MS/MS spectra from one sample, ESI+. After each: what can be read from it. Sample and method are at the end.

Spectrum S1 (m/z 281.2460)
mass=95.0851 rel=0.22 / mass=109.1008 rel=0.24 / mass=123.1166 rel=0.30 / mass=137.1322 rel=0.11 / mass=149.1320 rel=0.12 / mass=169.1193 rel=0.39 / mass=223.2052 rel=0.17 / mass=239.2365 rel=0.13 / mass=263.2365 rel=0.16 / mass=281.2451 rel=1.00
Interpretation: Ion formula C18H33O2+; adduct and structure open. tR 12.5 min.
Annotated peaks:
- m/z 281.2451 C18H33O2+ (precursor)
- m/z 263.2365 C18H31O+ loss of H2O
- m/z 239.2365 C16H31O+ loss of C2H2O
- m/z 223.2052 C15H27O+ loss of C3H6O
- m/z 149.1320 C11H17+
- m/z 137.1322 C10H17+
- m/z 123.1166 C9H15+
- m/z 109.1008 C8H13+
- m/z 95.0851 C7H11+

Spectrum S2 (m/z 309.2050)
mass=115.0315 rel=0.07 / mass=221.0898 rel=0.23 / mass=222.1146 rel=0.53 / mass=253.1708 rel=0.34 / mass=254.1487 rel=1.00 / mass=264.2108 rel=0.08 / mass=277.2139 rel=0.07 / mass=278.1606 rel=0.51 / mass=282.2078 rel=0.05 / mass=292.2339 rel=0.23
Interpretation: Ion formula C18H29O4+; adduct and structure open. A better scan would help confirm this. Some main peaks are unassigned, so the spectrum may be mixed. tR 11.0 min.

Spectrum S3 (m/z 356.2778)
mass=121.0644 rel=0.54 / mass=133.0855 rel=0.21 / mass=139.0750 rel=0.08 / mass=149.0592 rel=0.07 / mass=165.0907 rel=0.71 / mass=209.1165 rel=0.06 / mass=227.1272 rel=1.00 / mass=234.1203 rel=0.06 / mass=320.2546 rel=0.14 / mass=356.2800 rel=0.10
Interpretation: Tentatively CC(C)(C)CC(C)(C)c1ccc(OCCOCCOCCO)cc1 (C20H34O4, [M+NH4]+). tR 12.6 min.
Ranked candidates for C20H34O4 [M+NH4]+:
- CC(C)(C)CC(C)(C)c1ccc(OCCOCCOCCO)cc1 0.51
- CCCCCC(C)(C)c1ccc(OCCOCCOCCO)cc1 0.06
- other 0.43
Annotated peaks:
- m/z 356.2800 C20H38NO4+ (precursor)
- m/z 227.1272 C12H19O4+
- m/z 165.0907 C10H13O2+
- m/z 149.0592 C9H9O2+
- m/z 139.0750 C8H11O2+
- m/z 121.0644 C8H9O+

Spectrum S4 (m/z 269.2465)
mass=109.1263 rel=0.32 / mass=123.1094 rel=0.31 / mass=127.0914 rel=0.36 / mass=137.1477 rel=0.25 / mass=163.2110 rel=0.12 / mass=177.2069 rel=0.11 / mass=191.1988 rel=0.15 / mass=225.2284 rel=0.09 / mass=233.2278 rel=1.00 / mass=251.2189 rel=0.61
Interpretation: Ion formula C17H33O2+; adduct and structure open. A better scan would help confirm this. Some main peaks are unassigned, so the spectrum may be mixed. tR 11.1 min.

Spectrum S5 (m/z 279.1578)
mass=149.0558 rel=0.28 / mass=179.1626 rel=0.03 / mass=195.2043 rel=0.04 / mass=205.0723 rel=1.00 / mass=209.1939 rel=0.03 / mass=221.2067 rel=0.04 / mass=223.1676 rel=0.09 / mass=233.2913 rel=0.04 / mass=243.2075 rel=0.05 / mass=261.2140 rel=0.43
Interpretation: Ion formula C16H23O4+; adduct and structure open. A better scan would help confirm this. Some main peaks are unassigned, so the spectrum may be mixed. tR 12.3 min.

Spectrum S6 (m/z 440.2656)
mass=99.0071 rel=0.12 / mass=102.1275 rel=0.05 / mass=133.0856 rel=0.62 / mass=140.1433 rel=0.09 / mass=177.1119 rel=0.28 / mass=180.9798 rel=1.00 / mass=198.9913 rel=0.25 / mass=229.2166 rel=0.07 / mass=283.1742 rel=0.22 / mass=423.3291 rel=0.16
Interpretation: Tentatively Docusate, CCCCC(CC)COC(=O)CC(C(=O)OCC(CC)CCCC)S(=O)(=O)O (C20H38O7S, [M+NH4]+). tR 13.1 min.
Ranked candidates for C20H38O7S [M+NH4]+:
- Docusate, CCCCC(CC)COC(=O)CC(C(=O)OCC(CC)CCCC)S(=O)(=O)O 0.63
- 1,4-dioctoxy-1,4-dioxobutane-2-sulfonic acid, CCCCCCCCOC(=O)CC(C(=O)OCCCCCCCC)S(=O)(=O)O 0.07
- 1,4-di(octan-3-yloxy)-1,4-dioxobutane-2-sulfonic acid, CCCCCC(CC)OC(=O)CC(C(=O)OC(CC)CCCCC)S(=O)(=O)O 0.04
- 4-hexadecoxy-4-oxo-3-sulfobutanoic acid, CCCCCCCCCCCCCCCCOC(=O)C(CC(=O)O)S(=O)(=O)O 0.04
- 1,4-di(octan-4-yloxy)-1,4-dioxobutane-2-sulfonic acid, CCCCC(CCC)OC(=O)CC(C(=O)OC(CCC)CCCC)S(=O)(=O)O 0.03
- other 0.19
Annotated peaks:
- m/z 283.1742 C12H27O7+
- m/z 229.2166 C14H29O2+
- m/z 180.9798 C4H5O6S+
- m/z 177.1119 C8H17O4+
- m/z 133.0856 C6H13O3+
- m/z 99.0071 C4H3O3+

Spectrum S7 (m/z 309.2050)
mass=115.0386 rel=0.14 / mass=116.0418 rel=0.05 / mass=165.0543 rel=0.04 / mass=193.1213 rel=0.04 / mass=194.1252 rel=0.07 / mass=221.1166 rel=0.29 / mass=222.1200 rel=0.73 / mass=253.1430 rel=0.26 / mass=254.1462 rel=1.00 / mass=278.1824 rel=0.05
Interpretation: Ion formula C18H29O4+; adduct and structure open. A better scan would help confirm this. Some main peaks are unassigned, so the spectrum may be mixed. tR 11.0 min.

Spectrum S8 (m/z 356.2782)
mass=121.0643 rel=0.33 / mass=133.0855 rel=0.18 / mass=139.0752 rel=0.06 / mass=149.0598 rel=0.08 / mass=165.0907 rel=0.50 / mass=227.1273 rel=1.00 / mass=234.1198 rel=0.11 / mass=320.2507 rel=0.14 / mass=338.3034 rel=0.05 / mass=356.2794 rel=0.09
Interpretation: Tentatively CC(C)(C)CC(C)(C)c1ccc(OCCOCCOCCO)cc1 (C20H34O4, [M+NH4]+). tR 11.4 min.
Ranked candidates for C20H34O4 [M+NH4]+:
- CC(C)(C)CC(C)(C)c1ccc(OCCOCCOCCO)cc1 0.51
- CCCCCC(C)(C)c1ccc(OCCOCCOCCO)cc1 0.06
- other 0.43
Annotated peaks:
- m/z 356.2794 C20H38NO4+ (precursor)
- m/z 227.1273 C12H19O4+
- m/z 165.0907 C10H13O2+
- m/z 149.0598 C9H9O2+
- m/z 139.0752 C8H11O2+
- m/z 121.0643 C8H9O+

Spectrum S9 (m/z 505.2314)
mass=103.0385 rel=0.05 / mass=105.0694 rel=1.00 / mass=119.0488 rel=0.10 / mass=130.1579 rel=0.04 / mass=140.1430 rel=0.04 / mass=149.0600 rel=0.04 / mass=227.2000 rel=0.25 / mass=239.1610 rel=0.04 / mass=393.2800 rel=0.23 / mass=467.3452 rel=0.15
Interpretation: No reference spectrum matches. No formula scored well. Fragments with one fitting formula: 105.0694 C8H9+, 103.0385 C4H7O3+. tR 11.4 min.

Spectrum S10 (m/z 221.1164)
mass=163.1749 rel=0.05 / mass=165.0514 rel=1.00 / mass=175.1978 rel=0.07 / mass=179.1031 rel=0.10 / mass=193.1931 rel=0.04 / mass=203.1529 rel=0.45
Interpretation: Ion formula C13H17O3+; adduct and structure open. A better scan would help confirm this. Some main peaks are unassigned, so the spectrum may be mixed. tR 11.1 min.

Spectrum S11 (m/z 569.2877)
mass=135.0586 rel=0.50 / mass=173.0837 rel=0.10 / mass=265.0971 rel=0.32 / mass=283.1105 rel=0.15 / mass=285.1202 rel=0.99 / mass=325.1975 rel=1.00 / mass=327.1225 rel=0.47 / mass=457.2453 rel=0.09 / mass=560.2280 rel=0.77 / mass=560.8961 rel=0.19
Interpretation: Tentative composition C36H41O6+. A better scan would help confirm this. Some main peaks are unassigned, so the spectrum may be mixed. tR 12.5 min.

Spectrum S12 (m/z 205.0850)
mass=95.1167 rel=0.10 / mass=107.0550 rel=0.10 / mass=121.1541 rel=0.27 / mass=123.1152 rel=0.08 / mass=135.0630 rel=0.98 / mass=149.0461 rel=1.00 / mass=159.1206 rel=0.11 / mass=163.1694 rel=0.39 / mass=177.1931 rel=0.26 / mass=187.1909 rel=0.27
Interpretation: Tentative composition C12H13O3+. A better scan would help confirm this. Some main peaks are unassigned, so the spectrum may be mixed. tR 12.8 min.

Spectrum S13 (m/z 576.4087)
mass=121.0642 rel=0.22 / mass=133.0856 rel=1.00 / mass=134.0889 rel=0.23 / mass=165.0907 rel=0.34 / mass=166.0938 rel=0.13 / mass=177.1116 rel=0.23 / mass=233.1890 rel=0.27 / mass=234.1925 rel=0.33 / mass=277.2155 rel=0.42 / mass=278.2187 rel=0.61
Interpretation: Tentatively Anapoe-X-114, CC(C)(C)CC(C)(C)c1ccc(OCCOCCOCCOCCOCCOCCOCCOCCO)cc1 or a related isomer (C30H54O9, [M+NH4]+). tR 12.5 min.
Ranked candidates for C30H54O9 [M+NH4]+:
- Anapoe-X-114, CC(C)(C)CC(C)(C)c1ccc(OCCOCCOCCOCCOCCOCCOCCOCCO)cc1 0.47
- CCCCCCCCc1ccc(OCCOCCOCCOCCOCCOCCOCCOCCO)cc1 0.08
- other 0.45
Annotated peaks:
- m/z 277.2155 C18H29O2+
- m/z 233.1890 C16H25O+
- m/z 177.1116 C8H17O4+
- m/z 165.0907 C10H13O2+
- m/z 133.0856 C6H13O3+
- m/z 121.0642 C8H9O+

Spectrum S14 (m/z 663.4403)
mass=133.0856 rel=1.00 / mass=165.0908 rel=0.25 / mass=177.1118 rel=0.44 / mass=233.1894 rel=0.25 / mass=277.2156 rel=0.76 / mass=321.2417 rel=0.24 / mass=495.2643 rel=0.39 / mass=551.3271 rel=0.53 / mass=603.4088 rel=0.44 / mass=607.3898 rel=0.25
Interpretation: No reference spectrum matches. Formula candidates: C33H63N2O11+, score 0.10. Fragments with one fitting formula: 133.0856 C6H13O3+. Possible markers: 133.0856 (polyethylene glycol unit). tR 11.7 min.

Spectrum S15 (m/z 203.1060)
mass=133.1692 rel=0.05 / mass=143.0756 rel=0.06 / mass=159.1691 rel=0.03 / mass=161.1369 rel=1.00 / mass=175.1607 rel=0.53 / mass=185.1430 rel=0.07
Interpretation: Ion formula C13H15O2+; adduct and structure open. A better scan would help confirm this. Some main peaks are unassigned, so the spectrum may be mixed. tR 11.1 min.

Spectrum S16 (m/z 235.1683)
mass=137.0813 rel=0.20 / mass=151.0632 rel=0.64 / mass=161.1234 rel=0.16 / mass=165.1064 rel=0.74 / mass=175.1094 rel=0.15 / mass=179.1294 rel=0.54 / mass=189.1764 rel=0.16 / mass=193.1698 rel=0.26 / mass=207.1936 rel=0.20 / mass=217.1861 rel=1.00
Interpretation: Tentative composition C15H23O2+. A better scan would help confirm this. Some main peaks are unassigned, so the spectrum may be mixed. tR 12.7 min.

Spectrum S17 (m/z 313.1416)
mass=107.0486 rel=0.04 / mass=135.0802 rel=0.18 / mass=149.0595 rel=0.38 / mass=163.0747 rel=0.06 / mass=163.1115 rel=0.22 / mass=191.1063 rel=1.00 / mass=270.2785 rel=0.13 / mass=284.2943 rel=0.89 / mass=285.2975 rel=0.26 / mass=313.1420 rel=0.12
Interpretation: C19H21O4+; most likely C19H20O4 as [M+H]+. No structure assigned. tR 12.5 min.
Annotated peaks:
- m/z 313.1420 C19H21O4+ (precursor)
- m/z 191.1063 C12H15O2+
- m/z 163.1115 C11H15O+
- m/z 163.0747 C10H11O2+
- m/z 149.0595 C9H9O2+
- m/z 135.0802 C9H11O+

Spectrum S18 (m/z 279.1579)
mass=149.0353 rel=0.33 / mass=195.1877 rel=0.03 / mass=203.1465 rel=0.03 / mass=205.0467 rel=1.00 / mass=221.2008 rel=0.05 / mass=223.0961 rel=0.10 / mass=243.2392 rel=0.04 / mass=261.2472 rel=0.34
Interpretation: Ion formula C16H23O4+; adduct and structure open. A better scan would help confirm this. Some main peaks are unassigned, so the spectrum may be mixed. tR 13.4 min.

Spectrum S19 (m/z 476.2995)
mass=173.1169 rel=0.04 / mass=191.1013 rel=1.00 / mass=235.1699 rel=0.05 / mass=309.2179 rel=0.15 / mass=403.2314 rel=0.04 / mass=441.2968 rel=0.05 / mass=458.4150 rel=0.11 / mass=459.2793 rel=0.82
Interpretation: Ion formula C27H42NO6+; adduct and structure open. A better scan would help confirm this. Some main peaks are unassigned, so the spectrum may be mixed. tR 12.1 min.

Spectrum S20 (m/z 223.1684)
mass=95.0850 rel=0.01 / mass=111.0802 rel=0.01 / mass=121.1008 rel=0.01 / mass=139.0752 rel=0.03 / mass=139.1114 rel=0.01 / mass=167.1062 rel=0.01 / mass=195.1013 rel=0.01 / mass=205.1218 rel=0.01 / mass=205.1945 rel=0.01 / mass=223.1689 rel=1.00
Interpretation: Tentative composition C14H23O2+. tR 12.6 min.
Annotated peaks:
- m/z 223.1689 C14H23O2+ (precursor)
- m/z 167.1062 C10H15O2+ loss of C4H8
- m/z 139.1114 C9H15O+ loss of C5H8O
- m/z 139.0752 C8H11O2+ loss of C6H12
- m/z 121.1008 C9H13+
- m/z 111.0802 C7H11O+
- m/z 95.0850 C7H11+

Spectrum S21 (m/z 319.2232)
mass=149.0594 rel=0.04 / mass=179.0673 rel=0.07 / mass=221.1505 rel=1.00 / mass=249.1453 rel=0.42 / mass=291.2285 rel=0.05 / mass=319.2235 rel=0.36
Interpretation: Tentative composition C18H32NaO3+. A better scan would help confirm this. tR 11.5 min.
Annotated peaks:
- m/z 319.2235 C18H32NaO3+ (precursor)
- m/z 291.2285 C17H32NaO2+ loss of CO
- m/z 249.1453 C13H22NaO3+ loss of C5H10
- m/z 221.1505 C12H22NaO2+ loss of C6H10O
- m/z 179.0673 C8H12NaO3+

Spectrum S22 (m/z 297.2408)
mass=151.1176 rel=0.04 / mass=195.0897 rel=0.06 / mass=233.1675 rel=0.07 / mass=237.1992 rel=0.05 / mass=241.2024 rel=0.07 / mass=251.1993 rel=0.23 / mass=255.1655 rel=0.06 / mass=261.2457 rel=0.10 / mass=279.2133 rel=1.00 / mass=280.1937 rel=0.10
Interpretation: Ion formula C18H33O3+; adduct and structure open. A better scan would help confirm this. Some main peaks are unassigned, so the spectrum may be mixed. tR 11.9 min.

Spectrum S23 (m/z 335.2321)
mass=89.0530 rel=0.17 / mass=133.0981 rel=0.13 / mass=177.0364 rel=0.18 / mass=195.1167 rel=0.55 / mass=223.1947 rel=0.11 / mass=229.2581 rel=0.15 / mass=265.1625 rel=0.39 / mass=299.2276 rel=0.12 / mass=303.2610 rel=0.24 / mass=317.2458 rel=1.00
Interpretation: Tentative composition C19H31N2O3+. A better scan would help confirm this. Some main peaks are unassigned, so the spectrum may be mixed. tR 11.7 min.

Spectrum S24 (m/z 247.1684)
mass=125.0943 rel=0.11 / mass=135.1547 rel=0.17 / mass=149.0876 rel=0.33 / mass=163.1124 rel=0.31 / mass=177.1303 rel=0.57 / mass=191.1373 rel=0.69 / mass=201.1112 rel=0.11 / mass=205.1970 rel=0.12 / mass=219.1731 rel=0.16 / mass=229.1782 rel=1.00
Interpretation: Ion formula C16H23O2+; adduct and structure open. A better scan would help confirm this. Some main peaks are unassigned, so the spectrum may be mixed. tR 12.9 min.

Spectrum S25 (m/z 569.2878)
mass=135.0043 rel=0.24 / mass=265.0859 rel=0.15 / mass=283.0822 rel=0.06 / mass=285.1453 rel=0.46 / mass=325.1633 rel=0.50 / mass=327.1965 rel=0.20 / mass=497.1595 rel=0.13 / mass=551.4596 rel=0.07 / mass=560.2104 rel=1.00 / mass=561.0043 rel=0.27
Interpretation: Tentative composition C36H41O6+. A better scan would help confirm this. Some main peaks are unassigned, so the spectrum may be mixed. tR 11.6 min.

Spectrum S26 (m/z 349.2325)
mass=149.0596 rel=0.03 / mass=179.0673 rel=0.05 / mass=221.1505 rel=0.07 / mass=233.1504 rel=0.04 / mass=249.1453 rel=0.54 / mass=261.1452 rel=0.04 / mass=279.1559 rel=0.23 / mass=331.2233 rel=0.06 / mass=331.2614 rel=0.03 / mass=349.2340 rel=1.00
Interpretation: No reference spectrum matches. No formula scored well. Mass differences fit H2O to 331.2233. tR 11.3 min.

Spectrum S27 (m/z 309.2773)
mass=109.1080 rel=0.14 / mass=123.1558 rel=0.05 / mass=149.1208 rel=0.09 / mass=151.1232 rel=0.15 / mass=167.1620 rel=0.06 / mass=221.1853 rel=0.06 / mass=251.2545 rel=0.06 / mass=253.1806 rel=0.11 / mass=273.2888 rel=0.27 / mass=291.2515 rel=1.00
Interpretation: Ion formula C20H37O2+; adduct and structure open. A better scan would help confirm this. Some main peaks are unassigned, so the spectrum may be mixed. tR 12.5 min.

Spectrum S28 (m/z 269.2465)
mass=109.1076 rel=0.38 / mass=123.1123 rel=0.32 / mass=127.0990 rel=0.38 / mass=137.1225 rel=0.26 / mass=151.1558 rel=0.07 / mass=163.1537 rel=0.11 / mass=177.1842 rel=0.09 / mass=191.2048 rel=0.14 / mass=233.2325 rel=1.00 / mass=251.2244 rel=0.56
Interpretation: Ion formula C17H33O2+; adduct and structure open. A better scan would help confirm this. Some main peaks are unassigned, so the spectrum may be mixed. tR 12.1 min.

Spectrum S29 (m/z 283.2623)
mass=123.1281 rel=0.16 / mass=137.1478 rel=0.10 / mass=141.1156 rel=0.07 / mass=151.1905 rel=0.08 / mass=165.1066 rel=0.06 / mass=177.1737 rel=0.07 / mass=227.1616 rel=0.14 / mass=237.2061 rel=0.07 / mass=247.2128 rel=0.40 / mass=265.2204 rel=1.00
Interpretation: Ion formula C18H35O2+; adduct and structure open. A better scan would help confirm this. Some main peaks are unassigned, so the spectrum may be mixed. tR 12.7 min.

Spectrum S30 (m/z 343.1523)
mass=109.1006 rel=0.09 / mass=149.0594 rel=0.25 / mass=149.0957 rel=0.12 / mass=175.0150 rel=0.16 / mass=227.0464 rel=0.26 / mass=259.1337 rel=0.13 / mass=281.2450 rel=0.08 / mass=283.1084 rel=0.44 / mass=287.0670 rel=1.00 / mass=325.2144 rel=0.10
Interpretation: Likely metal adduct ion. tR 11.9 min.

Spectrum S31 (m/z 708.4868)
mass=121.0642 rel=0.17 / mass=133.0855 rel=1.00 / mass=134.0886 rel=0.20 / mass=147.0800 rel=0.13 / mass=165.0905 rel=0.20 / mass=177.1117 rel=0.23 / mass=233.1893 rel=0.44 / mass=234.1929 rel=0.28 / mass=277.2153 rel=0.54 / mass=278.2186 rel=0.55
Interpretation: Tentatively CCCCCCCCc1ccc(OCCOCCOCCOCCOCCOCCOCCOCCOCCOCCOCCO)cc1 or a related isomer (C36H66O12, [M+NH4]+). tR 11.8 min.
Ranked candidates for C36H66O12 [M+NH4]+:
- CCCCCCCCc1ccc(OCCOCCOCCOCCOCCOCCOCCOCCOCCOCCOCCO)cc1 0.21
- Octoxynol-11, CC(C)(C)CC(C)(C)c1ccc(OCCOCCOCCOCCOCCOCCOCCOCCOCCOCCOCCO)cc1 0.19
- other 0.60
Annotated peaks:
- m/z 277.2153 C18H29O2+
- m/z 233.1893 C16H25O+
- m/z 177.1117 C8H17O4+
- m/z 165.0905 C10H13O2+
- m/z 147.0800 C10H11O+
- m/z 133.0855 C6H13O3+
- m/z 121.0642 C8H9O+

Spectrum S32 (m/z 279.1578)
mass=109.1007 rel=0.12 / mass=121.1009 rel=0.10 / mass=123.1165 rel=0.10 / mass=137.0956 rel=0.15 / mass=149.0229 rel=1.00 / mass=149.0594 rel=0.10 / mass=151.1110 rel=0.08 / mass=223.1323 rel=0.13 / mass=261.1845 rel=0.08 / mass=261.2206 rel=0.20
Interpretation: C16H23O4+; most likely C16H22O4 as [M+H]+. No structure assigned. tR 11.2 min.
Ranked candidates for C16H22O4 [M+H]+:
- Dibutyl phthalate, CCCCOC(=O)c1ccccc1C(=O)OCCCC 0.27
- MEHP, CCCCC(CC)COC(=O)c1ccccc1C(=O)O 0.11
- Diisobutyl phthalate, CC(C)COC(=O)c1ccccc1C(=O)OCC(C)C 0.10
- Octyl hydrogen phthalate, CCCCCCCCOC(=O)c1ccccc1C(=O)O 0.09
- di-sec-butyl phthalate, CCC(C)OC(=O)c1ccccc1C(=O)OC(C)CC 0.03
- other 0.40
Annotated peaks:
- m/z 223.1323 C13H19O3+ loss of C3H4O
- m/z 151.1110 C10H15O+
- m/z 149.0594 C9H9O2+
- m/z 149.0229 C8H5O3+
- m/z 137.0956 C9H13O+
- m/z 123.1165 C9H15+
- m/z 121.1009 C9H13+
- m/z 109.1007 C8H13+

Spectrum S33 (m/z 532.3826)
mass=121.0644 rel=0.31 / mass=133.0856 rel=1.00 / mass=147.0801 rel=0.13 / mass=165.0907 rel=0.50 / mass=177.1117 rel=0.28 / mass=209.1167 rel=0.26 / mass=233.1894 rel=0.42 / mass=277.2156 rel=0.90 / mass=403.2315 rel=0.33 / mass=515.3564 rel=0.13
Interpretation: [M+NH4]+ of C28H50O8, probably CC(C)(C)CC(C)(C)c1ccc(OCCOCCOCCOCCOCCOCCOCCO)cc1. tR 11.9 min.
Ranked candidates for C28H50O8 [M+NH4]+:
- CC(C)(C)CC(C)(C)c1ccc(OCCOCCOCCOCCOCCOCCOCCO)cc1 0.74
- other 0.26
Annotated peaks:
- m/z 515.3564 C28H51O8+ loss of NH3
- m/z 403.2315 C20H35O8+
- m/z 277.2156 C18H29O2+
- m/z 233.1894 C16H25O+
- m/z 209.1167 C12H17O3+
- m/z 165.0907 C10H13O2+
- m/z 147.0801 C10H11O+
- m/z 121.0644 C8H9O+

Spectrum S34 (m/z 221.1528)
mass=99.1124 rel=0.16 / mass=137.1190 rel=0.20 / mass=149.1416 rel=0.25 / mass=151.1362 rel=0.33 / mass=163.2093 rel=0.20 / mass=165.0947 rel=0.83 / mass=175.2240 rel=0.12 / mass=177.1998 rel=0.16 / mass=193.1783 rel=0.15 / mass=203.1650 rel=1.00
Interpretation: Ion formula C14H21O2+; adduct and structure open. A better scan would help confirm this. Some main peaks are unassigned, so the spectrum may be mixed. tR 12.3 min.

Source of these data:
Species: Homo sapiens
Instrument: LTQ Orbitrap Velos
Sample: extract: MPLEx chloroform phase (lipids); treatment: mock infection; material: primary human microvascular endothelial cells; method: lipidomics, positive mode, HSS T3 column, LTQ Orbitrap Velos; time: 12 h
Project: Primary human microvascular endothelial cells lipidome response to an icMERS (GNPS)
